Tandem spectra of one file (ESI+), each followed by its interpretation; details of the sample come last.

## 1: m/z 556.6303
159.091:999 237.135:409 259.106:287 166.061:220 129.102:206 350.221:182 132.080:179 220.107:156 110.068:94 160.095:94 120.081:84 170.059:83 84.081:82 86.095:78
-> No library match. Formula: undetermined. Low-mass fragments fit 132.080 C9H10N+, 86.095 C5H12N+, 84.081 C5H10N+. Elutes at 224 s.

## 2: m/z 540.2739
233.190:999[C16H25O+] 234.193:198 179.048:126 308.090:97[C10H18N3O6S+] 162.022:63[C5H8NO3S+] 233.059:54 235.196:21 309.094:20
-> Tentative composition C26H42N3O7S+. Class: Carboxylic acids and derivatives. Elutes at 288 s.

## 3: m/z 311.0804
156.076:999[C6H10N3O2+ (*Nc1cc(OC)nc(OC)n1)] 108.044:426[C6H6NO+] 156.010:339[C6H6NO2S+ (*S(=O)(=O)c1ccc(N)cc1)] 311.079:131[C12H15N4O4S+ precursor] 245.104:114[C12H13N4O2+ (loss of H2O2S)] 154.061:105[C6H8N3O2+ (*Nc1cc(OC)nc(OC)n1)] 155.066:101 92.050:91[C6H6N+ (*c1ccc(N)cc1)] 173.058:90 218.023:80[C6H8N3O4S+ (*S(=O)(=O)Nc1cc(OC)nc(OC)n1)] 157.079:57 230.080:55 127.049:47[C5H7N2O2+] 141.054:37
-> Likely Sulfadimethoxine, COc1cc(NS(=O)(=O)c2ccc(N)cc2)nc(OC)n1 (C12H14N4O4S, [M+H]+). Class: Benzene and substituted derivatives. Elutes at 234 s.
Ranked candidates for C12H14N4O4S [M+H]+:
Sulfadimethoxine, COc1cc(NS(=O)(=O)c2ccc(N)cc2)nc(OC)n1: 79%
sulphamoprine, COc1cc(OC)nc(NS(=O)(=O)c2ccc(N)cc2)n1: 9%
Sulfadoxine, COc1ncnc(NS(=O)(=O)c2ccc(N)cc2)c1OC: 5%
something else: 7%

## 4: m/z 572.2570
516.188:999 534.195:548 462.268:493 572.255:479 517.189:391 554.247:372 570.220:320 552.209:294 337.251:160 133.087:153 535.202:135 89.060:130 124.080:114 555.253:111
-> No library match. Formula: undetermined. Losses from the precursor: H2O to 554.247. Low-mass fragments fit 89.060 C4H9O2+. Elutes at 264 s.

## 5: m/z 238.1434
178.123:999[C11H16NO+ (loss of C2H4O2)] 136.111:252[C9H14N+] 148.075:160[C9H10NO+ (loss of C4H10O2)] 179.126:114 238.143:82[C13H20NO3+ precursor] 109.064:65[C7H9O+] 150.130:40 137.093:40 149.078:34 137.114:29 119.085:26 136.073:26 120.082:25
-> Likely formula C13H19NO3 ([M+H]+, ion C13H20NO3+). Elutes at 295 s.

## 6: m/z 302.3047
302.306:999[C18H40NO2+ precursor] 284.296:307[C18H38NO+ (loss of H2O)] 102.090:50[C5H12NO+]
-> Likely formula C18H39NO2 ([M+H]+, ion C18H40NO2+). A better scan would help confirm this. Elutes at 355 s.
Ranked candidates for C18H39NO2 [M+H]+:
2,2'-(Tetradecylimino)diethanol, CCCCCCCCCCCCCCN(CCO)CCO: 31%
something else: 69%

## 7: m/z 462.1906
177.033:999 162.021:351[C5H8NO3S+] 130.050:342[C5H8NO3+] 179.048:168 231.043:159 120.082:155[C8H10N+] 230.121:139[C11H20NO2S+] 131.044:113[C4H7N2O3+] 288.064:104[C10H14N3O5S+] 110.071:103[C5H8N3+] 251.142:100 145.059:96[C5H9N2O3+] 144.009:94 217.129:94
-> Likely formula C19H31N3O8S ([M+H]+, ion C19H32N3O8S+). Elutes at 219 s.
Ranked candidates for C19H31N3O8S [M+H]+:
CCCCCC1OC(=O)CC1SCC(NC(=O)CCC(N)C(=O)O)C(=O)NCC(=O)O (in silico): 15%
something else: 85%

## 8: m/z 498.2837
313.274:999[C19H37O3+] 314.278:244 155.010:149[C3H8O5P+] 326.271:119 184.073:113[C5H15NO4P+] 173.021:110[C3H10O6P+] 98.983:92[H4O4P+] 88.038:49[C3H6NO2+] 327.273:29 239.236:27 315.282:23 393.243:21
-> Probably LPS 16:0, C22H44NO9P, as [M+H]+. Elutes at 383 s.

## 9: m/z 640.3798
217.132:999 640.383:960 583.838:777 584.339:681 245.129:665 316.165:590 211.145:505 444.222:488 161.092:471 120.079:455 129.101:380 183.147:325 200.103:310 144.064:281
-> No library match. Formula: undetermined. Elutes at 225 s.

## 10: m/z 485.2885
313.274:999[C19H37O3+] 314.277:214 155.010:127[C3H8O5P+] 420.207:108 98.983:64[H4O4P+] 129.052:62 437.187:57 173.020:53[C3H10O6P+]
-> Probably LPG 16:0, C22H45O9P, as [M+H]+. Elutes at 401 s.

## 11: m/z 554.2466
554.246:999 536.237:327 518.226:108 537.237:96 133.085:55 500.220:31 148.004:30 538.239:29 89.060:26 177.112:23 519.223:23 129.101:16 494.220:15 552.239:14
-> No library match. Formula: undetermined. Losses from the precursor: H2O to 536.237, 2 H2O to 518.226. Low-mass fragments fit 89.060 C4H9O2+. Elutes at 239 s.

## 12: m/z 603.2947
155.010:999[C3H8O5P+] 287.235:587[C20H31O+] 269.227:333[C20H29+] 203.179:273[C15H23+] 361.273:208[C23H37O3+] 185.131:166[C14H17+] 189.163:163[C14H21+] 131.085:159[C10H11+] 119.086:156[C9H11+] 133.101:148[C10H13+] 121.101:137[C9H13+] 161.133:136[C12H17+] 259.240:130[C19H31+] 171.115:124[C13H15+]
-> Tentative composition C29H48O11P+. Elutes at 368 s.

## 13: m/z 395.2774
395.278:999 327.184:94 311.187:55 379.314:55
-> Tentative composition C23H39O5+. Another ion of the same compound would help confirm this. Elutes at 412 s.

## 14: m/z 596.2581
554.245:999[C24H44NO9S2+ (loss of C2H2O)] 462.267:327 555.248:306 337.253:154 463.269:121 536.236:107[C24H42NO8S2+ (loss of C2H4O2)] 556.248:89 208.062:62[C7H14NO4S+] 227.143:60[C16H19O+] 319.242:59 338.253:51[C16H36NO6+] 126.020:41[C2H8NO3S+] 199.145:40 213.165:35
-> Likely formula C26H45NO10S2 ([M+H]+, ion C26H46NO10S2+). Class: Steroids and steroid derivatives. Elutes at 238 s.
Ranked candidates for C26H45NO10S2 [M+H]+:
3-Sulfocholyltaurine, CC(CCC(=O)NCCS(=O)(=O)O)C1CCC2C3C(O)CC4CC(OS(=O)(=O)O)CCC4(C)C3CC(O)C12C: 45%
CC(CCC(=O)NCCS(=O)(=O)O)C1CCC2C3C(OS(=O)(=O)O)CC4CC(O)CCC4(C)C3CC(O)C12C: 7%
something else: 48%

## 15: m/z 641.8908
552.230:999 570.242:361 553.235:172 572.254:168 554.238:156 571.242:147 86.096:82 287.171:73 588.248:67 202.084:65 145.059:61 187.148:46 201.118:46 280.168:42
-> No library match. Formula: undetermined. Low-mass fragments fit 145.059 C5H9N2O3+, 86.096 C5H12N+. Elutes at 246 s.

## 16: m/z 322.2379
322.237:999[C19H32NO3+ precursor] 290.211:440[C18H28NO2+ (loss of CH4O)] 291.215:88 262.216:86[C17H28NO+ (loss of C2H4O2)] 179.128:66 136.076:57[C8H10NO+] 122.060:37[C7H8NO+] 192.138:24[C12H18NO+] 123.070:19 180.134:16 263.218:13 137.079:12 292.216:12 320.225:12
-> Tentatively methyl 12-(5-hydroxy-6-methyl-2-pyridinyl)dodecanoate, COC(=O)CCCCCCCCCCCc1ccc(O)c(C)n1 or a related isomer (C19H31NO3, [M+H]+). Elutes at 287 s.
Ranked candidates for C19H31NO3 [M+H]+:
methyl 12-(5-hydroxy-6-methyl-2-pyridinyl)dodecanoate, COC(=O)CCCCCCCCCCCc1ccc(O)c(C)n1: 27%
something else: 73%

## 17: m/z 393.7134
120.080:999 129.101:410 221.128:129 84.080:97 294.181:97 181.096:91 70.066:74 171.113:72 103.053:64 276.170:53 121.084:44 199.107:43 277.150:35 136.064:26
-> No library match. Formula: undetermined. Low-mass fragments fit 120.080 C8H10N+, 84.080 C5H10N+, 70.066 C4H8N+. Elutes at 231 s.

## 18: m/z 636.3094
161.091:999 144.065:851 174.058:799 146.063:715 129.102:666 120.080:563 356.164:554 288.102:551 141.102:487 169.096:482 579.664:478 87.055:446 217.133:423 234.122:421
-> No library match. Formula: undetermined. Low-mass fragments fit 87.055 C3H7N2O+. Elutes at 226 s.

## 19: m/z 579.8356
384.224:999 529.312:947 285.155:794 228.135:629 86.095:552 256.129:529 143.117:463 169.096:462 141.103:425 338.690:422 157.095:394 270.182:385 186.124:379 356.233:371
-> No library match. Formula: undetermined. Low-mass fragments fit 141.103 C7H13N2O+, 86.095 C5H12N+. Elutes at 222 s.

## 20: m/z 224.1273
224.128:999[C12H18NO3+ precursor] 150.090:514[C9H12NO+ (loss of C3H6O2)] 195.088:437 194.082:253 152.105:195[C9H14NO+ (loss of C3H4O2)] 109.064:49[C7H9O+] 176.983:48 151.096:43 108.081:41[C7H10N+] 136.110:39 95.073:39 93.071:38
-> Tentative composition C12H18NO3+. Elutes at 231 s.

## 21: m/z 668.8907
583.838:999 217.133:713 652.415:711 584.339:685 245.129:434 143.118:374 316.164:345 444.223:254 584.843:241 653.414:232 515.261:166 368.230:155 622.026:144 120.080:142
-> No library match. Formula: undetermined. Low-mass fragments fit 120.080 C8H10N+. Elutes at 231 s.

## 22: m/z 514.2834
335.237:999 353.247:405 460.251:354[C26H38NO4S+ (loss of 3 H2O)] 478.262:291[C26H40NO5S+ (loss of 2 H2O)] 227.142:289[C16H19O+] 317.226:277 336.240:266 126.021:240[C2H8NO3S+] 253.158:149[C18H21O+] 199.148:115[C15H19+] 461.256:108 354.251:105 496.272:101[C26H42NO6S+ (loss of H2O)] 208.063:92[C7H14NO4S+ (*C(C)CCC(=O)NCCS(=O)(=O)O)]
-> Likely 7-oxo-taurodeoxycholate, CC(CCC(=O)NCCS(=O)(=O)O)C1CCC2C3C(=O)CC4CC(O)CCC4(C)C3CC(O)C12C (C26H43NO7S, [M+H]+). Class: Steroids and steroid derivatives. Elutes at 247 s.
Ranked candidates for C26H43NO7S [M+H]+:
7-oxo-taurodeoxycholate, CC(CCC(=O)NCCS(=O)(=O)O)C1CCC2C3C(=O)CC4CC(O)CCC4(C)C3CC(O)C12C: 70%
something else: 30%

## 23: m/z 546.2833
184.073:999[C5H15NO4P+] 361.274:880[C23H37O3+] 173.020:340[C3H10O6P+] 203.178:285[C15H23+] 88.039:256[C3H6NO2+] 362.276:240 98.984:233[H4O4P+] 269.227:187[C20H29+] 287.237:186[C20H31O+] 119.084:182[C9H11+] 133.100:147[C10H13+] 374.268:147[C23H36NO3+] 155.010:138[C3H8O5P+] 106.049:119[C3H8NO3+]
-> A weak lead: LPS 20:4, C26H44NO9P, [M+H]+. Elutes at 373 s.

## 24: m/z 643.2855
643.287:999[C29H49NaO12P+ precursor] 283.018:458 463.223:358[C23H37NaO6P+] 481.234:186 265.008:155 361.274:136[C23H37O3+] 464.230:91 176.991:72[C3H7NaO5P+] 401.268:59 337.274:58[C21H37O3+] 203.052:54[C6H12NaO6+] 357.057:47 497.197:46 195.002:43[C3H9NaO6P+]
-> A weak lead: LPI 20:4, C29H49O12P, [M+Na]+. Elutes at 369 s.

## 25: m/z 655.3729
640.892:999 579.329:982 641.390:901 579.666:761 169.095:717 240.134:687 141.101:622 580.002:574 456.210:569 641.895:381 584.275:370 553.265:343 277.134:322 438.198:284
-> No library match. Formula: undetermined. Elutes at 226 s.

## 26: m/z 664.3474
361.274:999[C23H37O3+] 188.091:732[C8H14NO4+] 580.305:606 152.070:359[C8H10NO2+] 362.278:305 485.204:229 581.305:189[C27H50O11P+ (loss of C4H5NO)] 206.101:171[C8H16NO5+] 294.072:155 122.060:147[C7H8NO+] 562.294:147 286.991:131 628.327:119 220.037:118
-> Likely formula C31H54NO12P ([M+H]+, ion C31H55NO12P+). Elutes at 368 s.
Ranked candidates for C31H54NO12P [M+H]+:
CCCCCC=CCC=CCC=CCC=CCCCC(=O)OC(CO)COP(=O)(O)OCCNCC1(O)OCC(O)C(O)C1O (in silico): 13%
CCCCCC=CCC=CCC=CCC=CCCCC(=O)OCC(O)COP(=O)(O)OCCNCC1(O)OCC(O)C(O)C1O (in silico): 6%
something else: 81%

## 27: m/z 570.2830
184.073:999[C5H15NO4P+] 385.273:802 481.231:619[C25H38O7P+ (loss of C3H7NO2)] 173.021:324[C3H10O6P+] 98.983:300[H4O4P+] 386.279:267 145.100:155[C11H13+] 568.267:155 155.011:143 119.085:142[C9H11+] 463.222:137[C25H36O6P+] 117.069:125[C9H9+] 398.268:116 171.114:114
-> Probably LPS 22:6, C28H44NO9P, as [M+H]+. Elutes at 374 s.

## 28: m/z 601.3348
341.306:999[C21H41O3+] 342.308:228 155.009:124[C3H8O5P+] 313.155:103 267.268:42[C18H35O+] 261.037:40 98.984:35 173.019:35 335.070:31 343.310:29 314.157:24 317.065:20
-> Probably LPI 18:0, C27H53O12P, as [M+H]+. Elutes at 417 s.

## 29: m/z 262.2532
262.253:999[C18H32N+ precursor] 107.072:148 120.080:59[C8H10N+]
-> Tentative composition C18H32N+. Elutes at 376 s.

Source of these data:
Organism: Mus musculus
Instrument: impact
Study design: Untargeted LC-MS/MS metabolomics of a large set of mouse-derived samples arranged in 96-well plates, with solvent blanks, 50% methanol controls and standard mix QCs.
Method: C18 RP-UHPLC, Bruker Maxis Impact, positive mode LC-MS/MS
Tags: GNPS, Metabolomics, mus musculus
